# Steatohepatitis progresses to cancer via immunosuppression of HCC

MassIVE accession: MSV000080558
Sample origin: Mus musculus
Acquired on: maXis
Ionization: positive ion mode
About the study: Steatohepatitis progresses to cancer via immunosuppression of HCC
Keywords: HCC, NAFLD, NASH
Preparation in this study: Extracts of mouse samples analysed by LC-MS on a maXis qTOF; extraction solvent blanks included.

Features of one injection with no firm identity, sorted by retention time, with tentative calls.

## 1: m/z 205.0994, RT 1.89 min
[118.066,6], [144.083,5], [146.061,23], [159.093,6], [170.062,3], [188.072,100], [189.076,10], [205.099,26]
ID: Likely Tryptophan, NC(Cc1c[nH]c2ccccc12)C(=O)O (C11H12N2O2, [M+H]+). Estimated probability 0.84.
Assigned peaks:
205.099: C11H13N2O2+ (precursor)
188.072: C11H10NO2+ (loss of NH3)
159.093: C10H11N2+ tryptophan immonium
146.061: C9H8NO+ (loss of C2H5NO)
144.083: C10H10N+ (loss of CH3NO2)
118.066: C8H8N+ (piece *c1c[nH]c2ccccc12)
Chance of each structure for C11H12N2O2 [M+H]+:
Tryptophan, NC(Cc1c[nH]c2ccccc12)C(=O)O, p=0.84
other, p=0.16

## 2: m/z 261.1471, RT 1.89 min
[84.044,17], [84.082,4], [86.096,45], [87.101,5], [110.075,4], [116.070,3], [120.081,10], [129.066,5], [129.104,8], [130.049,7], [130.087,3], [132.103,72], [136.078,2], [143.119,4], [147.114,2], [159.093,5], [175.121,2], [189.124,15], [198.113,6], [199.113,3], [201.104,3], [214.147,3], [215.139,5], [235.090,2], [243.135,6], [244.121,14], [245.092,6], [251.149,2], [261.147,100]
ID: Likely gamma-Glutamylleucine, CC(C)CC(NC(=O)CCC(N)C(=O)O)C(=O)O or a close isomer (C11H20N2O5, [M+H]+). Class: Carboxylic acids and derivatives. Estimated probability 0.75.
Assigned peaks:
261.147: C11H21N2O5+ (precursor)
244.121: C11H18NO5+ (loss of NH3)
243.135: C11H19N2O4+ (loss of H2O)
215.139: C10H19N2O3+ (loss of CH2O2)
198.113: C10H16NO3+ (loss of CH5NO2)
189.124: C8H17N2O3+ (loss of C3H4O2)
159.093: C10H11N2+
143.119: C7H15N2O+
132.103: C6H14NO2+
130.087: C6H12NO2+
130.049: C5H8NO3+
129.104: C6H13N2O+
129.066: C5H9N2O2+
120.081: C8H10N+
86.096: C5H12N+
84.082: C5H10N+
84.044: C4H6NO+
Chance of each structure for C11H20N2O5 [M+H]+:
gamma-Glutamylleucine, CC(C)CC(NC(=O)CCC(N)C(=O)O)C(=O)O, p=0.17
gamma-Glu-Ile, CCC(C)C(NC(=O)CCC(N)C(=O)O)C(=O)O, p=0.17
other, p=0.66

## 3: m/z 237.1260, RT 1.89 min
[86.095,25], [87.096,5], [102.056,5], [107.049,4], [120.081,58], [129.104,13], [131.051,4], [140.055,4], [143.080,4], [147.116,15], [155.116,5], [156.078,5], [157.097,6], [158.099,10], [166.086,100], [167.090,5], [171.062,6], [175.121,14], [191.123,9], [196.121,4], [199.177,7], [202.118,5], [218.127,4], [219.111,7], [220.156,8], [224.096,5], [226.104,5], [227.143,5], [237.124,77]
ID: Likely formula C12H16N2O3 ([M+H]+, ion C12H17N2O3+). Class: Carboxylic acids and derivatives. This scan alone may not settle the call. Estimated probability 0.93.
Assigned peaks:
237.124: C12H17N2O3+ (precursor)
166.086: C9H12NO2+ (loss of C3H5NO)
158.099: C11H12N+ (loss of CH5NO3)
157.097: C7H13N2O2+ (loss of C5H4O)
147.116: C11H15+ (loss of CH2N2O3)
131.051: C9H7O+
129.104: C6H13N2O+
120.081: C8H10N+
107.049: C7H7O+
102.056: C4H8NO2+
86.095: C5H12N+
Chance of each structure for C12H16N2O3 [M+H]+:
Ala-phe, CC(N)C(=O)NC(Cc1ccccc1)C(=O)O, p=0.23
beta-Ala-Phe, NCCC(=O)NC(Cc1ccccc1)C(=O)O, p=0.05
other, p=0.72

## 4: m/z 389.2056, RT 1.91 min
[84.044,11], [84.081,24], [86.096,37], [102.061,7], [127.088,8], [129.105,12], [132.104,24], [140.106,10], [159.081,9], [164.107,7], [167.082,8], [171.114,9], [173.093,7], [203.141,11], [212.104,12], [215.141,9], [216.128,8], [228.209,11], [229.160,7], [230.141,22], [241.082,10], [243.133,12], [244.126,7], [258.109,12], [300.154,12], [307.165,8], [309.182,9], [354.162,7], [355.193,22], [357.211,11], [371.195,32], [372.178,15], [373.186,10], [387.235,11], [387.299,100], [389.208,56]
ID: Likely formula C16H28N4O7 ([M+H]+, ion C16H29N4O7+). This scan alone may not settle the call. Estimated probability 0.91.
Assigned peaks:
389.208: C16H29N4O7+ (precursor)
372.178: C16H26N3O7+ (loss of NH3)
371.195: C16H27N4O6+ (loss of H2O)
300.154: C13H22N3O5+ (loss of C3H7NO2)
258.109: C10H16N3O5+
241.082: C10H13N2O5+
230.141: C11H20NO4+
228.209: C12H26N3O+
215.141: C10H19N2O3+
212.104: C9H14N3O3+
203.141: C9H19N2O3+
173.093: C7H13N2O3+
171.114: C8H15N2O2+
167.082: C8H11N2O2+
164.107: C10H14NO+
159.081: C11H11O+
132.104: C6H14NO2+
127.088: C6H11N2O+
86.096: C5H12N+
84.081: C5H10N+
84.044: C4H6NO+

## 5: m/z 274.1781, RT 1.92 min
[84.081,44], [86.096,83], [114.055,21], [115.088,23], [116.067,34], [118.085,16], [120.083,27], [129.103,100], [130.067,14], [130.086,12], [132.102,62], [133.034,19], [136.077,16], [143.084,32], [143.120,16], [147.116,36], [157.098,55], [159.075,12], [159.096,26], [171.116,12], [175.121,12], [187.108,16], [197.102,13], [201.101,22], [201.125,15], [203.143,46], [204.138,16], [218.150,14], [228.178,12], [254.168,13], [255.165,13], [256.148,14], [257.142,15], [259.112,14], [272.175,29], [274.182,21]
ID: Likely formula C12H23N3O4 ([M+H]+, ion C12H24N3O4+). Estimated probability 0.78.
Assigned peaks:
218.150: C9H20N3O3+ (loss of C3H4O)
201.125: C9H17N2O3+ (loss of C3H7NO)
187.108: C8H15N2O3+ (loss of C4H9NO)
159.075: C6H11N2O3+
157.098: C7H13N2O2+
147.116: C11H15+
143.120: C7H15N2O+
143.084: C6H11N2O2+
136.077: C8H10NO+
132.102: C6H14NO2+
130.086: C6H12NO2+
130.067: C9H8N+
129.103: C6H13N2O+
118.085: C5H12NO2+
115.088: C5H11N2O+
114.055: C5H8NO2+
86.096: C5H12N+
84.081: C5H10N+
Chance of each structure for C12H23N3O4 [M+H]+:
Ala-Ala-Ile, CCC(C)C(NC(=O)C(C)NC(=O)C(C)N)C(=O)O, p=0.05
Ala-Ala-Leu, CC(C)CC(NC(=O)C(C)NC(=O)C(C)N)C(=O)O, p=0.04
CCOC(=O)C(C)NC(=O)C(NC(N)=O)C(C)CC, p=0.03
other, p=0.88

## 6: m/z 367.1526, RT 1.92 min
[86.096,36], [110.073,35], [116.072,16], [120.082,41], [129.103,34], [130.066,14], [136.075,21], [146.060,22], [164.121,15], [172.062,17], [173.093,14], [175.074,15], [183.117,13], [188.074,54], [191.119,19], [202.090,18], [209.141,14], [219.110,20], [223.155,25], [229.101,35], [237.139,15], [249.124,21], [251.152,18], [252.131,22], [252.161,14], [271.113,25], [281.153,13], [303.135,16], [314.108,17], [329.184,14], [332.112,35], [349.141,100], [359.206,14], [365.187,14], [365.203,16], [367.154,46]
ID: Tentative composition C17H23N2O7+. Estimated probability 0.54.
Assigned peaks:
367.154: C17H23N2O7+ (precursor)
349.141: C17H21N2O6+ (loss of H2O)
332.112: C17H18NO6+ (loss of H2O + NH3)
303.135: C16H19N2O4+ (loss of CH2O2 + H2O)
281.153: C14H21N2O4+ (loss of C3H2O3)
252.161: C14H22NO3+
249.124: C13H17N2O3+
237.139: C16H17N2+
229.101: C13H13N2O2+
191.119: C11H15N2O+
183.117: C14H15+
175.074: C11H11O2+
173.093: C7H13N2O3+
172.062: C7H10NO4+
146.060: C9H8NO+
136.075: C8H10NO+
130.066: C9H8N+
129.103: C6H13N2O+
120.082: C8H10N+
116.072: C5H10NO2+
86.096: C5H12N+

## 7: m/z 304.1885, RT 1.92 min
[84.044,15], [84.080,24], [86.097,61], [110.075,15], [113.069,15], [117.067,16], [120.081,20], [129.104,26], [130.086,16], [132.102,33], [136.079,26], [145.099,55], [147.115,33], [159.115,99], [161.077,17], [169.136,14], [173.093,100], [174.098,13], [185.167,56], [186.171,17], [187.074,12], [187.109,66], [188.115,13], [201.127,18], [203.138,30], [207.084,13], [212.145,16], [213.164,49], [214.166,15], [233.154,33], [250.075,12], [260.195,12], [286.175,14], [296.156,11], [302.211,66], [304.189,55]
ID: Likely formula C13H25N3O5 ([M+H]+, ion C13H26N3O5+). Estimated probability 0.78.
Assigned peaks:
304.189: C13H26N3O5+ (precursor)
286.175: C13H24N3O4+ (loss of H2O)
260.195: C12H26N3O3+ (loss of CO2)
203.138: C9H19N2O3+
187.109: C8H15N2O3+
185.167: C10H21N2O+
173.093: C7H13N2O3+
159.115: C7H15N2O2+
147.115: C6H15N2O2+
145.099: C6H13N2O2+
132.102: C6H14NO2+
130.086: C6H12NO2+
129.104: C6H13N2O+
120.081: C8H10N+
117.067: C4H9N2O2+
86.097: C5H12N+
84.080: C5H10N+
84.044: C4H6NO+

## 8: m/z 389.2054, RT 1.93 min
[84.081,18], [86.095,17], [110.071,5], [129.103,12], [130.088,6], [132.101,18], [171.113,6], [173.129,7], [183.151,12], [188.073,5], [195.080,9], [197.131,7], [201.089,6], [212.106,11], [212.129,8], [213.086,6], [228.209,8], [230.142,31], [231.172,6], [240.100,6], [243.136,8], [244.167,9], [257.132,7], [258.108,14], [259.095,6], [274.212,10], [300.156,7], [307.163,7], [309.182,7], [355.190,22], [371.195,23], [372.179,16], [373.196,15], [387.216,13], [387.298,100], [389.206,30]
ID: Likely formula C16H28N4O7 ([M+H]+, ion C16H29N4O7+). Estimated probability 0.90.
Assigned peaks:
389.206: C16H29N4O7+ (precursor)
372.179: C16H26N3O7+ (loss of NH3)
371.195: C16H27N4O6+ (loss of H2O)
307.163: C11H23N4O6+ (loss of C5H6O)
300.156: C13H22N3O5+ (loss of C3H7NO2)
274.212: C13H28N3O3+
258.108: C10H16N3O5+
257.132: C15H17N2O2+
244.167: C11H22N3O3+
243.136: C11H19N2O4+
240.100: C10H14N3O4+
231.172: C11H23N2O3+
228.209: C12H26N3O+
212.129: C11H18NO3+
201.089: C8H13N2O4+
195.080: C14H11O+
188.073: C11H10NO2+
183.151: C10H19N2O+
173.129: C8H17N2O2+
171.113: C8H15N2O2+
130.088: C6H12NO2+
129.103: C6H13N2O+
110.071: C5H8N3+
86.095: C5H12N+
84.081: C5H10N+

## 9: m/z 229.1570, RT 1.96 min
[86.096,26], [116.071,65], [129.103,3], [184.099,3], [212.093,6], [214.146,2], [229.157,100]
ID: [M+H]+ of C11H20N2O3; a weak lead is H-Ile-Pro-OH, CCC(C)C(N)C(=O)N1CCCC1C(=O)O or something close to it. Estimated probability 0.50.
Assigned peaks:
229.157: C11H21N2O3+ (precursor)
184.099: C9H14NO3+ (loss of C2H7N)
129.103: C6H13N2O+
116.071: C5H10NO2+
86.096: C5H12N+
Chance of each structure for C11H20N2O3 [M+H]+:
H-Ile-Pro-OH, CCC(C)C(N)C(=O)N1CCCC1C(=O)O, p=0.18
Leucylproline, CC(C)CC(N)C(=O)N1CCCC1C(=O)O, p=0.14
other, p=0.68

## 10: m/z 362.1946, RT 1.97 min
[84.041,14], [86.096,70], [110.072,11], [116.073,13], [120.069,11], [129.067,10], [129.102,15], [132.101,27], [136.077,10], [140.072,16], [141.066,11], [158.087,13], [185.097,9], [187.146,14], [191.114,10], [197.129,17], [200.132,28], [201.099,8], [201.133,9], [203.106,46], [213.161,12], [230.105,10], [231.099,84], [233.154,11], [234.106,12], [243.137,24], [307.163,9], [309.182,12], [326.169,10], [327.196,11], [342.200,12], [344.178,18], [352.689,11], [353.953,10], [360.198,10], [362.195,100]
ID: Likely formula C15H27N3O7 ([M+H]+, ion C15H28N3O7+). This scan alone may not settle the call. Estimated probability 0.90.
Assigned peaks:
362.195: C15H28N3O7+ (precursor)
326.169: C15H24N3O5+ (loss of 2 H2O)
231.099: C9H15N2O5+
230.105: C10H16NO5+
213.161: C11H21N2O2+
203.106: C13H15O2+
197.129: C10H17N2O2+
187.146: C9H19N2O2+
185.097: C13H13O+
141.066: C6H9N2O2+
140.072: C7H10NO2+
136.077: C8H10NO+
132.101: C6H14NO2+
129.102: C6H13N2O+
129.067: C5H9N2O2+
116.073: C5H10NO2+
110.072: C5H8N3+
86.096: C5H12N+

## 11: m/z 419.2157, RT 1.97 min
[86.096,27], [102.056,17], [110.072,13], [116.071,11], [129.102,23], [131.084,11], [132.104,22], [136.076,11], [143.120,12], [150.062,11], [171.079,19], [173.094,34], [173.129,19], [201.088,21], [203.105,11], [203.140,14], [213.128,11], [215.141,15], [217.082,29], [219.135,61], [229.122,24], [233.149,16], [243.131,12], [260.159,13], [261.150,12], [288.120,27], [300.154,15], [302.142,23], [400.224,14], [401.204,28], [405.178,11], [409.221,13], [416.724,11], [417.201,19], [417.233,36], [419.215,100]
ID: Likely formula C17H30N4O8 ([M+H]+, ion C17H31N4O8+). Estimated probability 0.76.
Assigned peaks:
419.215: C17H31N4O8+ (precursor)
401.204: C17H29N4O7+ (loss of H2O)
300.154: C13H22N3O5+
288.120: C11H18N3O6+
260.159: C11H22N3O4+
243.131: C6H19N4O6+
233.149: C10H21N2O4+
229.122: C15H17O2+
219.135: C9H19N2O4+
217.082: C8H13N2O5+
215.141: C10H19N2O3+
213.128: C15H17O+
203.140: C9H19N2O3+
201.088: C8H13N2O4+
173.129: C8H17N2O2+
173.094: C7H13N2O3+
171.079: C7H11N2O3+
143.120: C7H15N2O+
136.076: C8H10NO+
132.104: C6H14NO2+
131.084: C10H11+
129.102: C6H13N2O+
116.071: C5H10NO2+
110.072: C5H8N3+
102.056: C4H8NO2+
86.096: C5H12N+

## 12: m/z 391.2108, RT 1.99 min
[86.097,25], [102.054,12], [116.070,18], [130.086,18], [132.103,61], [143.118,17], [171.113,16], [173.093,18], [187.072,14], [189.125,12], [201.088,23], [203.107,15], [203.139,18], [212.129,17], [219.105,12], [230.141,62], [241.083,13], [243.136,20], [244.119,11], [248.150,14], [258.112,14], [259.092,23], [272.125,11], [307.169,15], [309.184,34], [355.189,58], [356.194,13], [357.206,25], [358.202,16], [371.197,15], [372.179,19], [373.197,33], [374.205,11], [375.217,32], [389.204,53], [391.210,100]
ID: Precursor loses H2O to 373.197, 2 H2O to 355.189. Small ions: 116.070 C5H10NO2+, 102.054 C4H8NO2+, 86.097 C5H12N+. Commonly read as 86.097 (leucine or isoleucine immonium), though other structures fit. Ranked ion formulas (unconfirmed): C17H31N2O8+ 0.39.

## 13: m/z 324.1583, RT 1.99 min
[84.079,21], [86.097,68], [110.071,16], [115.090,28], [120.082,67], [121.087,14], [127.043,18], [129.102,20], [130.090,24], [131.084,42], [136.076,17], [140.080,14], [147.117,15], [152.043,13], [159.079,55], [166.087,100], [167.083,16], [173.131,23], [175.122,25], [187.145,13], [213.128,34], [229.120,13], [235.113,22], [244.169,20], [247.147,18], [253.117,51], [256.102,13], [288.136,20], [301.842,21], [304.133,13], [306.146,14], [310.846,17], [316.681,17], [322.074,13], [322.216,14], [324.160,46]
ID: Tentative composition C15H22N3O5+. This scan alone may not settle the call. Estimated probability 0.70.
Assigned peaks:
324.160: C15H22N3O5+ (precursor)
306.146: C15H20N3O4+ (loss of H2O)
288.136: C15H18N3O3+ (loss of 2 H2O)
253.117: C12H17N2O4+ (loss of C3H5NO)
247.147: C14H19N2O2+ (loss of CH3NO3)
229.120: C10H17N2O4+ (loss of C5H5NO)
187.145: C9H19N2O2+
175.122: C11H15N2+
173.131: C8H17N2O2+
167.083: C8H11N2O2+
166.087: C9H12NO2+
159.079: C6H11N2O3+
147.117: C11H15+
136.076: C8H10NO+
131.084: C5H11N2O2+
129.102: C6H13N2O+
120.082: C8H10N+
110.071: C5H8N3+
86.097: C5H12N+
Chance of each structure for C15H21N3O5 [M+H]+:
Ala-Ser-Phe, CC(N)C(=O)NC(CO)C(=O)NC(Cc1ccccc1)C(=O)O, p=0.44
other, p=0.56

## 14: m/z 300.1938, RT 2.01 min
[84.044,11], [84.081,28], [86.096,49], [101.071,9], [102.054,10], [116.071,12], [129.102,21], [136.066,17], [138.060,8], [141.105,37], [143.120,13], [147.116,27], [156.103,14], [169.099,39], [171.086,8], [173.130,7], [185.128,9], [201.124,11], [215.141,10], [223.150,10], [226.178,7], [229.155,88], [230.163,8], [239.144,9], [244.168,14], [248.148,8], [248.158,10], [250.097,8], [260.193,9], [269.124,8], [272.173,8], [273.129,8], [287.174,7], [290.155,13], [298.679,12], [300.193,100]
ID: Likely formula C14H25N3O4 ([M+H]+, ion C14H26N3O4+). Estimated probability 0.78.
Assigned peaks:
300.193: C14H26N3O4+ (precursor)
244.168: C11H22N3O3+ (loss of C3H4O)
229.155: C11H21N2O3+ (loss of C3H5NO)
215.141: C10H19N2O3+ (loss of C4H7NO)
201.124: C9H17N2O3+ (loss of C5H9NO)
185.128: C9H17N2O2+
173.130: C8H17N2O2+
169.099: C8H13N2O2+
156.103: C8H14NO2+
147.116: C11H15+
143.120: C7H15N2O+
129.102: C6H13N2O+
116.071: C5H10NO2+
102.054: C4H8NO2+
101.071: C4H9N2O+
86.096: C5H12N+
84.081: C5H10N+
84.044: C4H6NO+
Chance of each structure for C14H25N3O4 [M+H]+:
Ala-Pro-Ile, CCC(C)C(NC(=O)C1CCCN1C(=O)C(C)N)C(=O)O, p=0.19
Ala-Pro-Leu, CC(C)CC(NC(=O)C1CCCN1C(=O)C(C)N)C(=O)O, p=0.05
other, p=0.76

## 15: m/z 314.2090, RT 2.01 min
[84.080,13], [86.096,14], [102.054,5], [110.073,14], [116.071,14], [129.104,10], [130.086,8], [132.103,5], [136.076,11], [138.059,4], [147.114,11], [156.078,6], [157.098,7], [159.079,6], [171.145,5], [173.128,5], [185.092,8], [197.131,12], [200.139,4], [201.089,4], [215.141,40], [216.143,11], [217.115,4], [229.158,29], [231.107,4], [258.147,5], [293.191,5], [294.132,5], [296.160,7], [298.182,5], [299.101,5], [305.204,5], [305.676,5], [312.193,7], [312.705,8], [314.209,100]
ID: Tentative composition C15H28N3O4+. This scan alone may not settle the call. Estimated probability 0.75.
Assigned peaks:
314.209: C15H28N3O4+ (precursor)
258.147: C11H20N3O4+ (loss of C4H8)
215.141: C10H19N2O3+ (loss of C5H9NO)
201.089: C8H13N2O4+
200.139: C9H18N3O2+
197.131: C10H17N2O2+
185.092: C8H13N2O3+
173.128: C8H17N2O2+
159.079: C6H11N2O3+
157.098: C7H13N2O2+
156.078: C6H10N3O2+
147.114: C6H15N2O2+
136.076: C8H10NO+
132.103: C6H14NO2+
130.086: C6H12NO2+
129.104: C6H13N2O+
116.071: C5H10NO2+
102.054: C4H8NO2+
86.096: C5H12N+
84.080: C5H10N+

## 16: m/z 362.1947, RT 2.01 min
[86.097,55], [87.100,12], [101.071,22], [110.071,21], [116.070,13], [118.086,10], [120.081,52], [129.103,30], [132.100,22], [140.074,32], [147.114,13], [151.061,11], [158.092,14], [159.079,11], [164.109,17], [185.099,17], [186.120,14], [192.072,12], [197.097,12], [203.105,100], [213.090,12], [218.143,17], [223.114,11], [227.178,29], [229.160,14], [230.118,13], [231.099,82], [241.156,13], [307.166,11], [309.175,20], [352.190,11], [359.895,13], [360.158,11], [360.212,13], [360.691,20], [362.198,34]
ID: Likely formula C15H27N3O7 ([M+H]+, ion C15H28N3O7+). This scan alone may not settle the call. Estimated probability 0.90.
Assigned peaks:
241.156: C12H21N2O3+
231.099: C9H15N2O5+
230.118: C14H16NO2+
227.178: C12H23N2O2+
203.105: C8H15N2O4+
197.097: C14H13O+
164.109: C10H14NO+
159.079: C6H11N2O3+
158.092: C6H12N3O2+
151.061: C5H11O5+
147.114: C6H15N2O2+
129.103: C6H13N2O+
120.081: C8H10N+
118.086: C5H12NO2+
116.070: C5H10NO2+
110.071: C5H8N3+
101.071: C4H9N2O+
86.097: C5H12N+
